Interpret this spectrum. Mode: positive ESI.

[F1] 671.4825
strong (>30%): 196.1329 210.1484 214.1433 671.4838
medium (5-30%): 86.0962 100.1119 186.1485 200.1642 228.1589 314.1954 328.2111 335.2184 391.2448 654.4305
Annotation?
Low-mass fragments fit 100.1119 C6H14N+, 86.0962 C5H12N+. Ranked ion formulas (unconfirmed): C36H67N2O9+ (82% of fragment height). It comes off at 575 s.

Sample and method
Species: Alternaria
MS platform: Q Exactive
Run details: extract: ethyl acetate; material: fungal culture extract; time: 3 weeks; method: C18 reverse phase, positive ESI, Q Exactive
Study: Chemical and Genetic Fungal Diversity
Repository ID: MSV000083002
